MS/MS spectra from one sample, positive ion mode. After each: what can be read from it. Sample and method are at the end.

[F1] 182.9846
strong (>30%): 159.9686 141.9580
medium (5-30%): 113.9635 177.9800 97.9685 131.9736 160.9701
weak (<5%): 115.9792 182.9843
Likely inorganic or metal-containing ion. Retention time: 14.9 min.

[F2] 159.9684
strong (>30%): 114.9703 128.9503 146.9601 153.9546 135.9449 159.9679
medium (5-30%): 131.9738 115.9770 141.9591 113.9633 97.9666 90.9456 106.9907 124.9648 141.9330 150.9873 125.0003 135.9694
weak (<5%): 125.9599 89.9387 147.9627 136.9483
Likely inorganic or metal-containing ion. Retention time: 14.9 min.

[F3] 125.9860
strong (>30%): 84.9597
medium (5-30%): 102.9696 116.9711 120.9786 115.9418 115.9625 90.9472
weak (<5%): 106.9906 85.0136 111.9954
Likely inorganic or metal-containing ion. Retention time: 14.9 min.

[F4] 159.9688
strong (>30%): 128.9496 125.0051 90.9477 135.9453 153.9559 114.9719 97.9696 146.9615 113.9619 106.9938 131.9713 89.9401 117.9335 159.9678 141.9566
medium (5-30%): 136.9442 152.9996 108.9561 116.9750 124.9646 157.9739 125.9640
Likely inorganic or metal-containing ion. Retention time: 15.0 min.

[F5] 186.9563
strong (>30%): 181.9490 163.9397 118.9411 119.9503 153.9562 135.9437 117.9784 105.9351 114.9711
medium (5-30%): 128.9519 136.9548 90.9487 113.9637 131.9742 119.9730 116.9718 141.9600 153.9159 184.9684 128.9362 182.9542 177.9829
Likely inorganic or metal-containing ion. Retention time: 15.0 min.

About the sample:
Species: Citrus sinensis
Instrument: maXis 4G
Preparation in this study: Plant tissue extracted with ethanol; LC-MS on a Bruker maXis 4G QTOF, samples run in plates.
This injection: strain: Parson Brown; genotype: rootstock: Sour Orange; health: Sick; material: Roots; hlb disease rating: 3.5
Title: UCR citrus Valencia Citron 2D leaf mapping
